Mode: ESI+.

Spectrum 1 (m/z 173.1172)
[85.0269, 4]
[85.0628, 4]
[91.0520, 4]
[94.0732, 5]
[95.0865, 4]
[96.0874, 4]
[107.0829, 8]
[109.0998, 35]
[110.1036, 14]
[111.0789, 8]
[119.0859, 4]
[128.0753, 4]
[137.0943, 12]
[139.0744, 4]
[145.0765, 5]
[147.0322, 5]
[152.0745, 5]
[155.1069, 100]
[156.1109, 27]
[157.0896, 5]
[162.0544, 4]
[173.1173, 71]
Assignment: Likely formula C9H16O3 ([M+H]+, ion C9H17O3+). This scan alone may not settle the call. RT = 218 s.
Chance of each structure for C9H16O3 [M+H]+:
  4-oxononanoic acid, CCCCCC(=O)CCC(=O)O 0.16
  6-(2-hydroxybutyl)oxan-2-one, CCC(O)CC1CCCC(=O)O1 0.05
  other 0.79
Annotated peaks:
  173.1173 = precursor
  155.1069 = C9H15O2+ loss of H2O
  139.0744 = C8H11O2+ loss of CH6O
  119.0859 = C9H11+ loss of 3 H2O

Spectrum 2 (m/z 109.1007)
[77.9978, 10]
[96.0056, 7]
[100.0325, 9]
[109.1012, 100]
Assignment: The ion is C8H13+. May be an in-source fragment. RT = 219 s

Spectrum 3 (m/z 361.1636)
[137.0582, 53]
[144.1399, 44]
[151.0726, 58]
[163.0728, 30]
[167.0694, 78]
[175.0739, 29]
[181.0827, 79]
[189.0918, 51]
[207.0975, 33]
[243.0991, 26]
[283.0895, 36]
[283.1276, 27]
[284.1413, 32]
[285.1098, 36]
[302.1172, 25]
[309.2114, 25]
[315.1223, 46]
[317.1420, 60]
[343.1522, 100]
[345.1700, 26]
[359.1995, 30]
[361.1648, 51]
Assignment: Tentative composition C20H25O6+. Some main peaks are unassigned, so the spectrum may be mixed. RT = 219 s

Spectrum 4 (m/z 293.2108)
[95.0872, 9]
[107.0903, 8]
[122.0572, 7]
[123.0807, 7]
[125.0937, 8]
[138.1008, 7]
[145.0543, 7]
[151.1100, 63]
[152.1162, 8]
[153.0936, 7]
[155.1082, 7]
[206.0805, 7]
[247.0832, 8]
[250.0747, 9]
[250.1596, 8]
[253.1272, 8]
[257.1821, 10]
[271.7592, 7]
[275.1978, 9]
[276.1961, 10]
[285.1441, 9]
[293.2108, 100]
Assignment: The ion is C18H29O3+. This scan alone may not settle the call. RT = 220 s

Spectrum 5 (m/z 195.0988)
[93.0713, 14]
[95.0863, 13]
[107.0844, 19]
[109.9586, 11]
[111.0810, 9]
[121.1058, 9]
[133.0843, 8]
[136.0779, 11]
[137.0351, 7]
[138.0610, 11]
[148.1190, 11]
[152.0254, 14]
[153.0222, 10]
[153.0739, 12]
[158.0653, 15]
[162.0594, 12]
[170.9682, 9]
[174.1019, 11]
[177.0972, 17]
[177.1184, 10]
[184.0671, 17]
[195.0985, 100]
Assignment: Tentative composition C9H16NaO3+. This scan alone may not settle the call. RT = 221 s

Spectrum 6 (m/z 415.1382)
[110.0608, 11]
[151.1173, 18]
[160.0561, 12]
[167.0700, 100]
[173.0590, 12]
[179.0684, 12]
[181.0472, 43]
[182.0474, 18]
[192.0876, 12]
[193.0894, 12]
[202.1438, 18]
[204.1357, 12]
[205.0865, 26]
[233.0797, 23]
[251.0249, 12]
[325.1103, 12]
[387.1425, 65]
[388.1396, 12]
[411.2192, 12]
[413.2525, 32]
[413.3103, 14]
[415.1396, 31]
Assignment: Tentative composition C22H23O8+. This scan alone may not settle the call. RT = 222 s

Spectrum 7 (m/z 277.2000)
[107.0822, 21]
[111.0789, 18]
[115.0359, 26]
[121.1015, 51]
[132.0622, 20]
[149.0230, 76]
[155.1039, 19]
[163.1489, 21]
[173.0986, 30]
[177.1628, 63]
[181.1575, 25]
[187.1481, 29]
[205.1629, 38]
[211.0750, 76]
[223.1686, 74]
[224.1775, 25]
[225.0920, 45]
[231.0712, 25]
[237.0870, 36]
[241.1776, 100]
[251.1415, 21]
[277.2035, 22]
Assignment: Losses from the precursor: 2 H2O to 241.1776, 3 H2O to 223.1686. By mass alone: 163.1489 C12H19+, 121.1015 C9H13+. RT = 222 s

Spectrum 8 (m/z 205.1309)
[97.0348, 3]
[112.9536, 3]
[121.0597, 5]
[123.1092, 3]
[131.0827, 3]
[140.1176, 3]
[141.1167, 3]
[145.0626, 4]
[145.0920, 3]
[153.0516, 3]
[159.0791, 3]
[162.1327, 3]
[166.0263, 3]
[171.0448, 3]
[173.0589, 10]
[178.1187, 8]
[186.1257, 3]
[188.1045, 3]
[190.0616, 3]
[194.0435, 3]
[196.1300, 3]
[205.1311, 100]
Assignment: Tentative composition C10H18N2NaO+. This scan alone may not settle the call. RT = 223 s

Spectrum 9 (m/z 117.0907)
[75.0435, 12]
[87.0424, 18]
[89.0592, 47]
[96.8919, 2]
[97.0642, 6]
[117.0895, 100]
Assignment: Losses from the precursor: C2H4 to 89.0592, C3H6 to 75.0435. By mass alone: 89.0592 C4H9O2+, 75.0435 C3H7O2+. RT = 223 s

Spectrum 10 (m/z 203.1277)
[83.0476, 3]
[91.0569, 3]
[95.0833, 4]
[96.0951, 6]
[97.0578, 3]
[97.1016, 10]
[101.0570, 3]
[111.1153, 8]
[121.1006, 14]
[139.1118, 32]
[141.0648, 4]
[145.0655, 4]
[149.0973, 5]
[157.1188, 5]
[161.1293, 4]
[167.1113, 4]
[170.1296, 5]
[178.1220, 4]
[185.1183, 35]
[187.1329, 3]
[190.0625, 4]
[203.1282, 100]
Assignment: The ion is C10H19O4+. This scan alone may not settle the call. RT = 224 s.
Annotated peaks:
  203.1282 = precursor
  185.1183 = C10H17O3+ loss of H2O
  139.1118 = C9H15O+ loss of CH2O2 + H2O
  121.1006 = C9H13+ loss of CH6O4
  97.1016 = C7H13+ loss of C3H6O4

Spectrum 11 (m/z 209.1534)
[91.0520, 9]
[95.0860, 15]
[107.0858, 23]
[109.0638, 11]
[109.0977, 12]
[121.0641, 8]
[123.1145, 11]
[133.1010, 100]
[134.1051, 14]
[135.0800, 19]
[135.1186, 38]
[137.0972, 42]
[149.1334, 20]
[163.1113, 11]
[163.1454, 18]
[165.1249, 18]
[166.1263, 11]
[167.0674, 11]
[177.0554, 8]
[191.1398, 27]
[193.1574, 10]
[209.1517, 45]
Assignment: The ion is C13H21O2+. This scan alone may not settle the call. RT = 224 s

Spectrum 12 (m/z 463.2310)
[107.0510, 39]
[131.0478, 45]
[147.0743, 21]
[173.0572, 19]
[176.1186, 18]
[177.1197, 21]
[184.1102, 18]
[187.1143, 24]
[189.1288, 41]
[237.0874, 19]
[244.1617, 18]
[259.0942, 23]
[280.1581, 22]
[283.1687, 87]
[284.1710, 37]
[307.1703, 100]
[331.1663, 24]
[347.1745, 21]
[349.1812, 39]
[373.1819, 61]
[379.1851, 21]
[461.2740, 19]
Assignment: Tentative composition C25H35O8+. This scan alone may not settle the call. Some main peaks are unassigned, so the spectrum may be mixed. RT = 225 s

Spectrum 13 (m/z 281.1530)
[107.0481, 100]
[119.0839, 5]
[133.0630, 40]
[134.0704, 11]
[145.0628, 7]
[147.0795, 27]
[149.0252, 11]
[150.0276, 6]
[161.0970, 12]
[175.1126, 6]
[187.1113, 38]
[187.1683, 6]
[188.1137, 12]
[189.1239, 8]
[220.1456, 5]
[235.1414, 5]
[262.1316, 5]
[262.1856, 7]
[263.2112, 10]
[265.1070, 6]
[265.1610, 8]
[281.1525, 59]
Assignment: Tentative composition C19H21O2+. RT = 226 s.
Annotated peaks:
  281.1525 = precursor
  187.1113 = C13H15O+ loss of C6H6O
  175.1126 = C12H15O+ loss of C7H6O
  161.0970 = C11H13O+ loss of C8H8O
  147.0795 = C10H11O+ loss of C9H10O
  107.0481 = C7H7O+ loss of C12H14O

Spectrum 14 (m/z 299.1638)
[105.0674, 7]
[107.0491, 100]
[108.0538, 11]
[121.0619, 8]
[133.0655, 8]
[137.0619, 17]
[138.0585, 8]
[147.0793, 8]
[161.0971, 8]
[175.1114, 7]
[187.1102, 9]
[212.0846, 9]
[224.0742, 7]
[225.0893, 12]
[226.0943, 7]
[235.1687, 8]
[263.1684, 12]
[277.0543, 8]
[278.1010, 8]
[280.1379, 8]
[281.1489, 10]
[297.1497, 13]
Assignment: Tentative composition C19H23O3+. RT = 227 s.
Annotated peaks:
  175.1114 = C12H15O+ loss of C7H8O2
  161.0971 = C11H13O+ loss of C8H10O2
  133.0655 = C9H9O+ loss of C10H14O2
  107.0491 = C7H7O+ loss of C12H16O2

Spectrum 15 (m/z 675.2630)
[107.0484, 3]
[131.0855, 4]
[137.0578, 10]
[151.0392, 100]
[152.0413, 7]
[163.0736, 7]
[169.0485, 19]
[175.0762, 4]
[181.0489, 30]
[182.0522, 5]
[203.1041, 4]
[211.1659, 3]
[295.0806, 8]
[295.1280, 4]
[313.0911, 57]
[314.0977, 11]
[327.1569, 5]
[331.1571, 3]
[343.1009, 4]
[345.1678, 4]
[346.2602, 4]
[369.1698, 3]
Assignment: Tentatively COc1cc(CC(CO)C(CO)Cc2ccc(OC3OC(COC(=O)c4ccc(O)c(OC)c4)C(O)C(O)C3O)c(OC)c2)ccc1O or a related isomer (C34H42O14, [M+H]+). Class: Lignan glycosides. RT = 227 s.
Chance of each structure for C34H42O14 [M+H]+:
  COc1cc(CC(CO)C(CO)Cc2ccc(OC3OC(COC(=O)c4ccc(O)c(OC)c4)C(O)C(O)C3O)c(OC)c2)ccc1O 0.57
  other 0.43
Annotated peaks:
  345.1678 = C20H25O5+
  343.1009 = C15H19O9+
  314.0977 = C14H18O8+•
  313.0911 = C14H17O8+
  295.0806 = C14H15O7+
  181.0489 = C9H9O4+
  169.0485 = C8H9O4+
  151.0392 = C8H7O3+

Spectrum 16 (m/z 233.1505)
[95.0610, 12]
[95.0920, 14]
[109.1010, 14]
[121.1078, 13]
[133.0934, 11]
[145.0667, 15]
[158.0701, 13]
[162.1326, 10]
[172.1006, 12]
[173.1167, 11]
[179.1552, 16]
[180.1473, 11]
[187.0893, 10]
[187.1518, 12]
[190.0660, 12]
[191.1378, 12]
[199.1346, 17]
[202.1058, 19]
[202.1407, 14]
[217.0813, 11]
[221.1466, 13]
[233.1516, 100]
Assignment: Tentative composition C13H22NaO2+. This ion alone may not settle the call. Some main peaks are unassigned, so the spectrum may be mixed. RT = 228 s

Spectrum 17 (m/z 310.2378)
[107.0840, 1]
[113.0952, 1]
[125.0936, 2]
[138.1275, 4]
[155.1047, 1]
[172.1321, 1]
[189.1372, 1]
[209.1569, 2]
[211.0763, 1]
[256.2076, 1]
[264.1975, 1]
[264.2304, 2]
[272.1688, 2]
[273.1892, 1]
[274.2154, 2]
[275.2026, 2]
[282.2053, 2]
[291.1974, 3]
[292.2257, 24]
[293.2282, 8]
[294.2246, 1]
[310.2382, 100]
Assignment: Likely formula C18H31NO3 ([M+H]+, ion C18H32NO3+). RT = 229 s.
Annotated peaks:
  310.2382 = precursor
  292.2257 = C18H30NO2+ loss of H2O
  282.2053 = C16H28NO3+ loss of C2H4
  274.2154 = C18H28NO+ loss of 2 H2O
  264.1975 = C16H26NO2+ loss of C2H6O
  256.2076 = C18H26N+ loss of 3 H2O
  172.1321 = C9H18NO2+ loss of C9H14O
  138.1275 = C9H16N+ loss of C9H16O3
  113.0952 = C7H13O+ loss of C11H19NO2

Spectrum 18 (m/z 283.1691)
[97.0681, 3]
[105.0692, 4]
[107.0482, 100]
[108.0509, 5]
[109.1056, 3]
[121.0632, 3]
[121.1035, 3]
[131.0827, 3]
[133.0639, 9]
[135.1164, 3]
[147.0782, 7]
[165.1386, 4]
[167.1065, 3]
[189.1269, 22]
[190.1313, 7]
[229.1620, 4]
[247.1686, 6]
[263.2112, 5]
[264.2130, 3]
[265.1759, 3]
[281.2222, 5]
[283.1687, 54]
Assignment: Tentative composition C19H23O2+. This scan alone may not settle the call. RT = 231 s.
Annotated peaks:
  283.1687 = precursor
  189.1269 = C13H17O+ loss of C6H6O
  133.0639 = C9H9O+ loss of C10H14O
  107.0482 = C7H7O+ loss of C12H16O

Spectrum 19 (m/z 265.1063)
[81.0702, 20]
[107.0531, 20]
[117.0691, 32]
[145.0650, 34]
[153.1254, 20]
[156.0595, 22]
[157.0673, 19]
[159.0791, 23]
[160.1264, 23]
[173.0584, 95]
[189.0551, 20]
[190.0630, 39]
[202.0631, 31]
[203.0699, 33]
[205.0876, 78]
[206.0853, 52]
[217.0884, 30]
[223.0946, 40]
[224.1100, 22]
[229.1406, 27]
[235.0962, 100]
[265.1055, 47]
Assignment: The ion is C14H17O5+. This scan alone may not settle the call. RT = 231 s

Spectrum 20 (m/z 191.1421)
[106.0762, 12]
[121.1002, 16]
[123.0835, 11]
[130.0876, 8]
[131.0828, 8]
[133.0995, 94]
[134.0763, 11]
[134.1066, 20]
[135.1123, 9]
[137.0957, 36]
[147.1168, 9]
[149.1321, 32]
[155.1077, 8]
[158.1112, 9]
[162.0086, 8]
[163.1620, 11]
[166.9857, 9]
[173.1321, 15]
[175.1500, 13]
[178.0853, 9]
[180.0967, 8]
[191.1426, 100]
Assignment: The ion is C13H19O+. This scan alone may not settle the call. RT = 232 s

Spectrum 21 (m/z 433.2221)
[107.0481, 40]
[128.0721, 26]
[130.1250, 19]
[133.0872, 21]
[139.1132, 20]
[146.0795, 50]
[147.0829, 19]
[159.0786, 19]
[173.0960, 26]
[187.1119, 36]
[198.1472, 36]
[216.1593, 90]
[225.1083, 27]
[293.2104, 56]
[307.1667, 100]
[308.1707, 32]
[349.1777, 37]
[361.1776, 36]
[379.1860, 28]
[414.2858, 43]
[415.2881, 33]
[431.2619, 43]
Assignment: The ion is C24H33O7+. This scan alone may not settle the call. RT = 234 s

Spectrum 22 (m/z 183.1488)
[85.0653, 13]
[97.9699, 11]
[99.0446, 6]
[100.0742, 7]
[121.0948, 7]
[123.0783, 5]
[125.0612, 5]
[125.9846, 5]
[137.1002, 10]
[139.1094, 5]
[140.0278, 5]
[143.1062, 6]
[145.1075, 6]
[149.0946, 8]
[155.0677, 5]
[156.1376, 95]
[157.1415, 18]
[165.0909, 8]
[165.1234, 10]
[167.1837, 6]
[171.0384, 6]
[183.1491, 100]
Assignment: Likely formula C10H18N2O ([M+H]+, ion C10H19N2O+). This scan alone may not settle the call. RT = 238 s.
Annotated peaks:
  183.1491 = precursor
  156.1376 = C9H18NO+ loss of HCN
  85.0653 = C5H9O+ loss of C5H10N2

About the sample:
Listed for the study as a whole: Homo sapiens, environmental samples
Instrument: maXis
Preparation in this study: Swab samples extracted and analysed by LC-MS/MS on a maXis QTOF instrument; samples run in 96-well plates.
This injection: material: house floor surface
Dataset: Amazon skin and environmental samples
Repository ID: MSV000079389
